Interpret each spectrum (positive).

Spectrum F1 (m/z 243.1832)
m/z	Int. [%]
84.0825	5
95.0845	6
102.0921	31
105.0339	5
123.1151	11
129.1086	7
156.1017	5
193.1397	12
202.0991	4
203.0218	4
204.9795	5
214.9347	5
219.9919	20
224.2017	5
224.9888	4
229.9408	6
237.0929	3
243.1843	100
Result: Small ions: 102.0921 C5H12NO+, 95.0845 C7H11+. Formula: undetermined. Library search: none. Retention 2.2 min.

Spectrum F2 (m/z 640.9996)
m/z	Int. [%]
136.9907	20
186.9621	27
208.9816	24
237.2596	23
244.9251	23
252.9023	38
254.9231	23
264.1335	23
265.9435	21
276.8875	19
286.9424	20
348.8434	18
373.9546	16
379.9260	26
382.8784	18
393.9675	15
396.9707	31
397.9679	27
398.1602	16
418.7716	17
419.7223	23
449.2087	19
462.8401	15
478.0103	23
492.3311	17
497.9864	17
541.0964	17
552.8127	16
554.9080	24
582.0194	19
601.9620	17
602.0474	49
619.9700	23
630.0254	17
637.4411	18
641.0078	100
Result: Likely inorganic or metal-containing ion. Estimated probability 0.65. Retention 2.6 min.

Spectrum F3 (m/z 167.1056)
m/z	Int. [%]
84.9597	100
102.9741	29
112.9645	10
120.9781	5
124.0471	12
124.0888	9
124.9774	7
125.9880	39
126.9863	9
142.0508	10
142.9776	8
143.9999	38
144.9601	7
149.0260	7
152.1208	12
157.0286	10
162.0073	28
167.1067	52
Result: Tentative composition C10H15O2+. Some main peaks are unassigned, so the spectrum may be mixed. Retention 2.7 min.

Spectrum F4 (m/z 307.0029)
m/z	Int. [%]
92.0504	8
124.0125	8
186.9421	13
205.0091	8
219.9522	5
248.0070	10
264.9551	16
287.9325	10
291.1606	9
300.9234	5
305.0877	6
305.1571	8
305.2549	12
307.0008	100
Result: The ion is C10H9ClN4NaO2S+. Another ion of the same compound would help confirm this. Retention 2.8 min.

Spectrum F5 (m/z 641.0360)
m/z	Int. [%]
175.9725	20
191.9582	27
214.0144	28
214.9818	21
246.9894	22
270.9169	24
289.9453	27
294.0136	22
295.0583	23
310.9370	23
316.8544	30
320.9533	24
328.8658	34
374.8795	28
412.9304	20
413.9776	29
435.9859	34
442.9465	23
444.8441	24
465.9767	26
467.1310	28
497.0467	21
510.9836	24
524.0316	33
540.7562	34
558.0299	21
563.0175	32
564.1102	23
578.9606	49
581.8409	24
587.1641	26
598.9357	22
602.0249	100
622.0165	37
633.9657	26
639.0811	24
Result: Likely inorganic or metal-containing ion. Estimated probability 0.65. Retention 3.1 min.

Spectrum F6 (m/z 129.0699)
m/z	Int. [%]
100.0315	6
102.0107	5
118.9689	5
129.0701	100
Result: Tentative composition C10H9+. Retention 3.5 min.

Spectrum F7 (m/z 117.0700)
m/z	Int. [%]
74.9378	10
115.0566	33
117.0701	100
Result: Tentative composition C9H9+. A better scan would help confirm this. Retention 3.6 min.

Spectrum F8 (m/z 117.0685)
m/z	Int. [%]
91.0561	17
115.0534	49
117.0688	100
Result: The ion is C9H9+. Retention 3.6 min.

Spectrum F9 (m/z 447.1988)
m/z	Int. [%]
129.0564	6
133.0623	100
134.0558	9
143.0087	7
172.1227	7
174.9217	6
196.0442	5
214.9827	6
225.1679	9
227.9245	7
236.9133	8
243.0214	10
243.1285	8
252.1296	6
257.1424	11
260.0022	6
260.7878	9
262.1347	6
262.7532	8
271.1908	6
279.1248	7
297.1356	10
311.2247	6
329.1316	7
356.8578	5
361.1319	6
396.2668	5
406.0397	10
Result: Tentatively Didrovaltrate, CC(=O)OC1CC2C(COC(=O)CC(C)C)=COC(OC(=O)CC(C)C)C2C12CO2 (C22H32O8, [M+Na]+). Class: Prenol lipids. Estimated probability 0.58. Retention 4.5 min.
Ranked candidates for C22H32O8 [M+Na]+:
- 0.58 Didrovaltrate, CC(=O)OC1CC2C(COC(=O)CC(C)C)=COC(OC(=O)CC(C)C)C2C12CO2
- 0.08 5,6-dihydrovaltrate, CC(=O)OCC1=COC(OC(=O)CC(C)C)C2C1CC(OC(=O)CC(C)C)C21CO1
- 0.34 none of these
Fragment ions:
- 271.1908 C15H27O4+
- 133.0623 C7H10NaO+

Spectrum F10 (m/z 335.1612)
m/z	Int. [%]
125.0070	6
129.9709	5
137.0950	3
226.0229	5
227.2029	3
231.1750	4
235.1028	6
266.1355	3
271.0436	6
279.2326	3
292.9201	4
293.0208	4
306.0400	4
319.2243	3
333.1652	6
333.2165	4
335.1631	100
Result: Tentative composition C20H24NaO3+. Another ion of the same compound would help confirm this. Retention 5.2 min.

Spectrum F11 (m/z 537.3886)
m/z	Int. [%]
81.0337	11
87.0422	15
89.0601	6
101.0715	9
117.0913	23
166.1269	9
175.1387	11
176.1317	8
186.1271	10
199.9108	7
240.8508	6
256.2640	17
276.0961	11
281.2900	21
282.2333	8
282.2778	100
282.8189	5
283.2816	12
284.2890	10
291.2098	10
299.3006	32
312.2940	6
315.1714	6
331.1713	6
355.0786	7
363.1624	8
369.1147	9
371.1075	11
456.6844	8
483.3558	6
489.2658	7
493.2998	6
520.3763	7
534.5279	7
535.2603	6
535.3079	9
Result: Small ions: 117.0913 C6H13O2+, 101.0715 C4H9N2O+, 89.0601 C4H9O2+, 81.0337 C5H5O+. Formula: undetermined. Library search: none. Retention 8.8 min.

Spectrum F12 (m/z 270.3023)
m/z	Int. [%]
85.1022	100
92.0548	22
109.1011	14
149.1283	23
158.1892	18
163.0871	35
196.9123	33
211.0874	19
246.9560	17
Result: Formula: undetermined. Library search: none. Retention 9.5 min.

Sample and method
Sample origin: Homo sapiens
Mass spectrometer: maXis impact HD
Run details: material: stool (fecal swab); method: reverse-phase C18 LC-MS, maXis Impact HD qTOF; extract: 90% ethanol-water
Title: American Gut Phase 1 - Metabolomics
